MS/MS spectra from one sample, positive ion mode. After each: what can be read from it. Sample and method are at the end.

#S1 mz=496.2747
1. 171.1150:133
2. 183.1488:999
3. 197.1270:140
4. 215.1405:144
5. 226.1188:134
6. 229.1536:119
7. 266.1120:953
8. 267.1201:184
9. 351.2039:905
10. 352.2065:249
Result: Ion C23H38N5O7+, likely [M+H]+ of C23H37N5O7; structure open. A better scan would help confirm this. (p = 0.92). Retention time: 3.8 min.
Structure candidates for C23H37N5O7 [M+H]+, most likely first: CCC(C)C(NC(=O)C1CCCN1C(=O)CNC(=O)C1CCC(=O)N1)C(=O)NC(C(=O)O)C(C)C (in silico) (0.13); CC(C)CC(NC(=O)C1CCCN1C(=O)CNC(=O)C1CCC(=O)N1)C(=O)NC(C(=O)O)C(C)C (in silico) (0.03); not listed (0.84)

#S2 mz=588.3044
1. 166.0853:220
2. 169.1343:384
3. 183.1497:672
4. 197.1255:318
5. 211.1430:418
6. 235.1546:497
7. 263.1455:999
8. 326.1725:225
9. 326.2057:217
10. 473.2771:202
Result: Ion C29H42N5O8+, likely [M+H]+ of C29H41N5O8; structure open. A better scan would help confirm this. (p = 0.89). Retention time: 3.8 min.
Structure candidates for C29H41N5O8 [M+H]+, most likely first: CC(C)C(NC(=O)C1CCCN1)C(=O)NC(CCC(=O)O)C(=O)N1CCCC1C(=O)NC(Cc1ccccc1)C(=O)O (0.40); not listed (0.60)

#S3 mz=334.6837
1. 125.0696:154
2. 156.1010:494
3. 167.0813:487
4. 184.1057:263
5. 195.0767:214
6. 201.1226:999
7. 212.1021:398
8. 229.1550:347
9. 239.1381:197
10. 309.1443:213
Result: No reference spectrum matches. Formula: undetermined. Retention time: 3.8 min.

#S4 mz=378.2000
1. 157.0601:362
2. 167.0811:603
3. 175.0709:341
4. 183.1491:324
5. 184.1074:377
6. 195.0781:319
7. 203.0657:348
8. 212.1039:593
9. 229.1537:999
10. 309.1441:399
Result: Likely magnesium adduct ion: MgC18H30N2O5+. (p = 0.60). Retention time: 3.8 min.

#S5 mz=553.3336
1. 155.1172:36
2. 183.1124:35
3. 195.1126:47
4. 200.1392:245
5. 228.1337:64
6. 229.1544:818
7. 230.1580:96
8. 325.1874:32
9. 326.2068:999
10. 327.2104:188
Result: Peaks explained: 326.2068 C16H28N3O4+, 229.1544 C11H21N2O3+. Tentatively CCC(C)C(NC(=O)C(N)CC(N)=O)C(=O)N1CCCC1C(=O)N1CCCC1C(=O)NC(CC(C)C)C(=O)O or a related isomer (C26H44N6O7, [M+H]+). (p = 0.52). Retention time: 3.8 min.
Structure candidates for C26H44N6O7 [M+H]+, most likely first: CCC(C)C(NC(=O)C(N)CC(N)=O)C(=O)N1CCCC1C(=O)N1CCCC1C(=O)NC(CC(C)C)C(=O)O (0.30); CCC(C)C(NC(=O)C1CCCN1C(=O)C1CCCN1C(=O)C(NC(=O)C(N)CC(N)=O)C(C)CC)C(=O)O (in silico) (0.10); not listed (0.60)

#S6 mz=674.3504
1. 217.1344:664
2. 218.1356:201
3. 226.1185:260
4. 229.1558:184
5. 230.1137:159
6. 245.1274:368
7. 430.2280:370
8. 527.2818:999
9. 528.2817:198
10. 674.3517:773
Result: [M+H]+ of C32H47N7O9; probably CC(C)C(NC(=O)C(CO)NC(=O)C(CCC(N)=O)NC(=O)C1CCCN1C(=O)C1CCCN1C(=O)C(N)Cc1ccccc1)C(=O)O or a near isomer. (p = 0.72). Retention time: 3.9 min.
Structure candidates for C32H47N7O9 [M+H]+, most likely first: CC(C)C(NC(=O)C(CO)NC(=O)C(CCC(N)=O)NC(=O)C1CCCN1C(=O)C1CCCN1C(=O)C(N)Cc1ccccc1)C(=O)O (0.72); not listed (0.28)

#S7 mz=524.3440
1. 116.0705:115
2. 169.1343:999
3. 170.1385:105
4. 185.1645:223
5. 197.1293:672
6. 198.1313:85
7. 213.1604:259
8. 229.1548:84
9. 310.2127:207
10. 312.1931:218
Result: Ion C26H46N5O6+, likely [M+H]+ of C26H45N5O6; structure open. Retention time: 3.9 min.

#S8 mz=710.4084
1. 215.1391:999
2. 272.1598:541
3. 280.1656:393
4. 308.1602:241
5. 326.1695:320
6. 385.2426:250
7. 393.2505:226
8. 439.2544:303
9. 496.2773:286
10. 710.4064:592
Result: Main product ions: 496.2773 C23H38N5O7+, 215.1391 C10H19N2O3+. Tentatively CC(C)CC(NC(=O)C(NC(=O)C1CCCN1C(=O)C(N)CCC(=O)O)C(C)C)C(=O)NCC(=O)N1CCCC1C(=O)NC(C(=O)O)C(C)C or a related isomer (C33H55N7O10, [M+H]+). Likely class: Polypeptides. (p = 0.66). Retention time: 3.9 min.
Structure candidates for C33H55N7O10 [M+H]+, most likely first: CC(C)CC(NC(=O)C(NC(=O)C1CCCN1C(=O)C(N)CCC(=O)O)C(C)C)C(=O)NCC(=O)N1CCCC1C(=O)NC(C(=O)O)C(C)C (0.66); not listed (0.34)

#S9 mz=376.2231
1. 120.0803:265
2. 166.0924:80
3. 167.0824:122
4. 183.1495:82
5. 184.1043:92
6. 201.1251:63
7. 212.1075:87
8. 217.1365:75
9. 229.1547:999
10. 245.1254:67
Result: Tentative composition C20H30N3O4+. (p = 0.60). Retention time: 3.9 min.
Structure candidates for C20H29N3O4 [M+H]+, most likely first: Phe-Pro-Ile, CCC(C)C(NC(=O)C1CCCN1C(=O)C(N)Cc1ccccc1)C(=O)O (0.38); CC(C)C(NC(=O)C1CCN(C(=O)C(N)Cc2ccccc2)CC1)C(=O)O (0.08); not listed (0.54)

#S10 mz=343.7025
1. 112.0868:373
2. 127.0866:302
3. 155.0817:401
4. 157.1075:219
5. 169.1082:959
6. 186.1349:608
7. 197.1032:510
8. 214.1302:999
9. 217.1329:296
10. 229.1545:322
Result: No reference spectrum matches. Formula: undetermined. Retention time: 4.0 min.

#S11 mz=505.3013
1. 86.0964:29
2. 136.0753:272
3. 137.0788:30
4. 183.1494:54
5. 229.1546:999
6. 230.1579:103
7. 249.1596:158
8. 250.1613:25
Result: Tentatively CCC(C)C(NC(=O)C1CCCN1C(=O)C(NC(=O)C(N)Cc1ccc(O)cc1)C(C)CC)C(=O)O or a related isomer (C26H40N4O6, [M+H]+). Likely class: Polypeptides. (p = 0.53). Retention time: 4.0 min.
Structure candidates for C26H40N4O6 [M+H]+, most likely first: CCC(C)C(NC(=O)C1CCCN1C(=O)C(NC(=O)C(N)Cc1ccc(O)cc1)C(C)CC)C(=O)O (0.38); CCC(C)C(NC(=O)C1CCCN1C(=O)C(CC(C)C)NC(=O)C(N)Cc1ccc(O)cc1)C(=O)O (in silico) (0.03); CCC(C)C(NC(=O)C(N)Cc1ccc(O)cc1)C(=O)N1CCCC1C(=O)NC(CC(C)C)C(=O)O (in silico) (0.03); not listed (0.56)

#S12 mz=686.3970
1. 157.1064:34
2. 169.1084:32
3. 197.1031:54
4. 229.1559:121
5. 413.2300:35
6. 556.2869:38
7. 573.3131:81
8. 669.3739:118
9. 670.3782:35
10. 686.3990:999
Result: Tentatively CCC(C)C(NC(=O)C1CCCN1C(=O)C(Cc1ccccc1)NC(=O)C1CCCN1C(=O)CNC(=O)C(N)CCCNC(=N)N)C(=O)O or a related isomer (C33H51N9O7, [M+H]+). (p = 0.62). Retention time: 4.0 min.
Structure candidates for C33H51N9O7 [M+H]+, most likely first: CCC(C)C(NC(=O)C1CCCN1C(=O)C(Cc1ccccc1)NC(=O)C1CCCN1C(=O)CNC(=O)C(N)CCCNC(=N)N)C(=O)O (0.62); CC(C)CC(NC(=O)C1CCCN1C(=O)C(Cc1ccccc1)NC(=O)C1CCCN1C(=O)CNC(=O)C(N)CCCNC(=N)N)C(=O)O (in silico) (0.03); not listed (0.35)

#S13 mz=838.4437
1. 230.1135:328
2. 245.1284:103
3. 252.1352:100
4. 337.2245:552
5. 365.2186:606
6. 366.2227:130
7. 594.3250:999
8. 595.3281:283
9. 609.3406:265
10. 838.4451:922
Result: Tentatively CCC(C)C(NC(=O)C1CCCN1C(=O)CNC(=O)C1CCCN1C(=O)C(Cc1ccccc1)NC(=O)C1CCCN1)C(=O)N1CCCC1C(=O)NC(CC(N)=O)C(=O)O or a related isomer (C41H59N9O10, [M+H]+). Likely class: Peptidomimetics. (p = 0.52). Retention time: 4.1 min.
Structure candidates for C41H59N9O10 [M+H]+, most likely first: CCC(C)C(NC(=O)C1CCCN1C(=O)CNC(=O)C1CCCN1C(=O)C(Cc1ccccc1)NC(=O)C1CCCN1)C(=O)N1CCCC1C(=O)NC(CC(N)=O)C(=O)O (0.52); CC(C)CC(NC(=O)C1CCCN1C(=O)CNC(=O)C1CCCN1C(=O)C(Cc1ccccc1)NC(=O)C1CCCN1)C(=O)N1CCCC1C(=O)NC(CC(N)=O)C(=O)O (in silico) (0.05); not listed (0.43)

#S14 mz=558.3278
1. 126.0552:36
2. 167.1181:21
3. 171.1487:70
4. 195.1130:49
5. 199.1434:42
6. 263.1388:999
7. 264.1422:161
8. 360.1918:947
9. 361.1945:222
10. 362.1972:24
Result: Fragment formulas: 360.1918 C19H26N3O4+, 263.1388 C14H19N2O3+, 195.1130 C10H15N2O2+, 171.1487 C9H19N2O+. [M+H]+ of C29H43N5O6; probably CC(C)C(N)C(=O)NC(C(=O)N1CCCC1C(=O)N1CCCC1C(=O)NC(Cc1ccccc1)C(=O)O)C(C)C or a near isomer. (p = 0.78). Retention time: 4.1 min.
Structure candidates for C29H43N5O6 [M+H]+, most likely first: CC(C)C(N)C(=O)NC(C(=O)N1CCCC1C(=O)N1CCCC1C(=O)NC(Cc1ccccc1)C(=O)O)C(C)C (0.78); not listed (0.22)

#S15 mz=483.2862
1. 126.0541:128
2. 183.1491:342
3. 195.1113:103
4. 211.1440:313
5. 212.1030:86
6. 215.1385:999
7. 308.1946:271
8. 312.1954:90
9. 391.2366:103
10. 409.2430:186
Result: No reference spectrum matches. Formula: undetermined. Retention time: 4.1 min.

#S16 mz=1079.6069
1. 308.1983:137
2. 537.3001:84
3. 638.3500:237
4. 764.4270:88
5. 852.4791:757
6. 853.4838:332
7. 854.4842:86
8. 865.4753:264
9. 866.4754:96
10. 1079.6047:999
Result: Tentatively CCC(C)C(NC(=O)C(N)CC(N)=O)C(=O)N1CCCC1C(=O)N1CCCC1C(=O)NC(CC(C)C)C(=O)NC(C(=O)NC(CCC(N)=O)C(=O)NC(C(=O)N1CCCC1C(=O)NC(C(=O)O)C(C)C)C(C)O)C(C)O or a related isomer (C49H82N12O15, [M+H]+). (p = 0.51). Retention time: 4.1 min.
Structure candidates for C49H82N12O15 [M+H]+, most likely first: CCC(C)C(NC(=O)C(N)CC(N)=O)C(=O)N1CCCC1C(=O)N1CCCC1C(=O)NC(CC(C)C)C(=O)NC(C(=O)NC(CCC(N)=O)C(=O)NC(C(=O)N1CCCC1C(=O)NC(C(=O)O)C(C)C)C(C)O)C(C)O (0.34); CC(C)CC(NC(=O)C1CCCN1C(=O)C1CCCN1C(=O)C(CC(C)C)NC(=O)C(N)CC(N)=O)C(=O)NC(C(=O)NC(CCC(N)=O)C(=O)NC(C(=O)N1CCCC1C(=O)NC(C(=O)O)C(C)C)C(C)O)C(C)O (in silico) (0.03); not listed (0.63)

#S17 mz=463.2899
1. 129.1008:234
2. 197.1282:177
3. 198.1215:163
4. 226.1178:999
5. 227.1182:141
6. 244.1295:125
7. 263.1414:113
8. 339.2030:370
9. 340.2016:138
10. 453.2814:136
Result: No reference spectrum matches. Formula: undetermined. Retention time: 4.2 min.

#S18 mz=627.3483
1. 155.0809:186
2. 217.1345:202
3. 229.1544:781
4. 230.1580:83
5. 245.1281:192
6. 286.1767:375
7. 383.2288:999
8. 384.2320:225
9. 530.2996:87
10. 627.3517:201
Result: [M+H]+ of C32H46N6O7; probably Isoleucine, L-prolyl-phenylalanyl-prolylglycyl-prolyl-, CCC(C)C(NC(=O)C1CCCN1C(=O)CNC(=O)C1CCCN1C(=O)C(Cc1ccccc1)NC(=O)C1CCCN1)C(=O)O or a near isomer. (p = 0.71). Retention time: 4.2 min.
Structure candidates for C32H46N6O7 [M+H]+, most likely first: Isoleucine, L-prolyl-phenylalanyl-prolylglycyl-prolyl-, CCC(C)C(NC(=O)C1CCCN1C(=O)CNC(=O)C1CCCN1C(=O)C(Cc1ccccc1)NC(=O)C1CCCN1)C(=O)O (0.71); CC(C)CC(NC(=O)C1CCCN1C(=O)CNC(=O)C1CCCN1C(=O)C(Cc1ccccc1)NC(=O)C1CCCN1)C(=O)O (in silico) (0.03); not listed (0.26)

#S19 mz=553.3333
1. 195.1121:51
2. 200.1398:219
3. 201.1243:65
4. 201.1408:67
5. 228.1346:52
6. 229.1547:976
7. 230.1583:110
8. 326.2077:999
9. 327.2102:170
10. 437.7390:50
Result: Fragment formulas: 229.1547 C11H21N2O3+, 195.1121 C10H15N2O2+. Tentatively CCC(C)C(NC(=O)C(N)CC(N)=O)C(=O)N1CCCC1C(=O)N1CCCC1C(=O)NC(CC(C)C)C(=O)O or a related isomer (C26H44N6O7, [M+H]+). Likely class: Polypeptides. (p = 0.52). Retention time: 4.2 min.
Structure candidates for C26H44N6O7 [M+H]+, most likely first: CCC(C)C(NC(=O)C(N)CC(N)=O)C(=O)N1CCCC1C(=O)N1CCCC1C(=O)NC(CC(C)C)C(=O)O (0.30); CCC(C)C(NC(=O)C1CCCN1C(=O)C1CCCN1C(=O)C(NC(=O)C(N)CC(N)=O)C(C)CC)C(=O)O (in silico) (0.10); not listed (0.60)

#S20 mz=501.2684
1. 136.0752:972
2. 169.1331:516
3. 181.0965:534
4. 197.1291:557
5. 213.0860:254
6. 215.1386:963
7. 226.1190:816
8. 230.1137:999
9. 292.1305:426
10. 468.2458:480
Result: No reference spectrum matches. Formula: undetermined. Retention time: 4.2 min.

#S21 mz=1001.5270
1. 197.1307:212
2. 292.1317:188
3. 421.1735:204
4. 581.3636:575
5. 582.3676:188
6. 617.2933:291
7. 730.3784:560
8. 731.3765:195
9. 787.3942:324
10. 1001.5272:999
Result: Tentatively CC(C)CC(NC(=O)C(NC(=O)C1CCCN1C(=O)C(CCC(=O)O)NC(=O)C(CCC(N)=O)NC(=O)C(N)Cc1ccc(O)cc1)C(C)C)C(=O)NCC(=O)N1CCCC1C(=O)NC(C(=O)O)C(C)C or a related isomer (C47H72N10O14, [M+H]+). A better scan would help confirm this. (p = 0.50). Retention time: 4.3 min.
Structure candidates for C47H72N10O14 [M+H]+, most likely first: CC(C)CC(NC(=O)C(NC(=O)C1CCCN1C(=O)C(CCC(=O)O)NC(=O)C(CCC(N)=O)NC(=O)C(N)Cc1ccc(O)cc1)C(C)C)C(=O)NCC(=O)N1CCCC1C(=O)NC(C(=O)O)C(C)C (0.15); not listed (0.85)

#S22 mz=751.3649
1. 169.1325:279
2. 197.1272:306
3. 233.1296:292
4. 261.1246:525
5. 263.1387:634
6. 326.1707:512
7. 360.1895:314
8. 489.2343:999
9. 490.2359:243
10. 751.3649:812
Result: [M+H]+ of C38H50N6O10; probably CC(C)C(NC(=O)C1CCCN1C(=O)C(N)Cc1ccc(O)cc1)C(=O)NC(CCC(=O)O)C(=O)N1CCCC1C(=O)NC(Cc1ccccc1)C(=O)O or a near isomer. (p = 0.77). Retention time: 4.3 min.
Structure candidates for C38H50N6O10 [M+H]+, most likely first: CC(C)C(NC(=O)C1CCCN1C(=O)C(N)Cc1ccc(O)cc1)C(=O)NC(CCC(=O)O)C(=O)N1CCCC1C(=O)NC(Cc1ccccc1)C(=O)O (0.77); not listed (0.23)

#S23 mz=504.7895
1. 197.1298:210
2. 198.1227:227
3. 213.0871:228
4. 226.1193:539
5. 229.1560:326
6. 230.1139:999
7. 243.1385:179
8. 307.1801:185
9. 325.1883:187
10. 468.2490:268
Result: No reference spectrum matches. Formula: undetermined. Retention time: 4.3 min.

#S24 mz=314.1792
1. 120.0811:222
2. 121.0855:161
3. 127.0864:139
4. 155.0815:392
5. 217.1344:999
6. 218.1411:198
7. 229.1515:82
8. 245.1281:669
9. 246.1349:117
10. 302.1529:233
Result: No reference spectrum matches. Formula: undetermined. Fragments with one fitting formula: 121.0855 C5H13O3+, 120.0811 C8H10N+. Retention time: 4.3 min.

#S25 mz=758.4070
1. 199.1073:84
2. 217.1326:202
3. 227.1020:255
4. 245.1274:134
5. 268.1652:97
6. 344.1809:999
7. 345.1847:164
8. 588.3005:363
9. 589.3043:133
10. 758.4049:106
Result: Ion C37H56N7O10+, likely [M+H]+ of C37H55N7O10; structure open. (p = 0.88). Retention time: 4.3 min.
Structure candidates for C37H55N7O10 [M+H]+, most likely first: CC(NC(=O)C(N)C(C)C)C(=O)N1CCCC1C(=O)NC(Cc1ccccc1)C(=O)N1CCCC1C(=O)NC(CCC(=O)O)C(=O)NC(C(=O)O)C(C)C (in silico) (0.22); not listed (0.78)

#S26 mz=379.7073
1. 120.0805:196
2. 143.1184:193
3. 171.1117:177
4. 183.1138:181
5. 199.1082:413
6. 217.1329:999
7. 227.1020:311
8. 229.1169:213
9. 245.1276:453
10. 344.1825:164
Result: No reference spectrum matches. Formula: undetermined. Fragments with one fitting formula: 143.1184 C7H15N2O+, 120.0805 C8H10N+. Retention time: 4.3 min.

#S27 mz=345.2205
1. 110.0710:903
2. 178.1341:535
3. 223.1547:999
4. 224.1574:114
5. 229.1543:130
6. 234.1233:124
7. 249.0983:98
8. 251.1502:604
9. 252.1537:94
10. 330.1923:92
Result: Likely magnesium adduct ion: MgC13H34N2O5Na+. (p = 0.51). Retention time: 4.4 min.

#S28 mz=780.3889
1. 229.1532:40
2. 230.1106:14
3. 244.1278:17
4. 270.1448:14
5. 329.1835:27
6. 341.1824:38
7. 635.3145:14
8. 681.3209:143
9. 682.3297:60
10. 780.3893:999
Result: Ion C37H55N7NaO10+, likely [M+Na]+ of C37H55N7O10; structure open. This ion alone may not settle the call. (p = 0.82). Retention time: 4.4 min.

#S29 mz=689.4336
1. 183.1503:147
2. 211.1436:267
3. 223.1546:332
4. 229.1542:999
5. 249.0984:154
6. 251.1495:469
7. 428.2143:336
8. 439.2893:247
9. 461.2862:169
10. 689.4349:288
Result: Fragment formulas: 229.1542 C11H21N2O3+, 211.1436 C11H19N2O2+. Tentatively CC(C)CC(N)C(=O)NC(Cc1cnc[nH]1)C(=O)NC(CC(C)C)C(=O)N1CCCC1C(=O)NC(CC(C)C)C(=O)N1CCCC1C(=O)O or a related isomer (C34H56N8O7, [M+H]+). Likely class: Polypeptides. (p = 0.52). Retention time: 4.4 min.
Structure candidates for C34H56N8O7 [M+H]+, most likely first: CC(C)CC(N)C(=O)NC(Cc1cnc[nH]1)C(=O)NC(CC(C)C)C(=O)N1CCCC1C(=O)NC(CC(C)C)C(=O)N1CCCC1C(=O)O (0.07); CC(C)CC(NC(=O)C1CCCN1C(=O)C(CC(C)C)NC(=O)C1CCCN1C(=O)C(CC(C)C)NC(=O)C(N)Cc1cnc[nH]1)C(=O)O (0.04); not listed (0.89)

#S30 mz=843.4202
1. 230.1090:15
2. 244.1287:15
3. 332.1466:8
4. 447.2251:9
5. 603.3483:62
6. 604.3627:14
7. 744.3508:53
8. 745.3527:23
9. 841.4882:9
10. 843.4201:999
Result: Ion C38H60N8NaO12+, likely [M+Na]+ of C38H60N8O12; structure open. This ion alone may not settle the call. (p = 0.86). Retention time: 4.5 min.

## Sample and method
Sample origin: Staphylococcus aureus
Instrument: impact
Sample metadata: method: positive polarity, MS2; medium: RPMI + 10% LB; time: 1.5 h; strain: TCH1516
Dataset: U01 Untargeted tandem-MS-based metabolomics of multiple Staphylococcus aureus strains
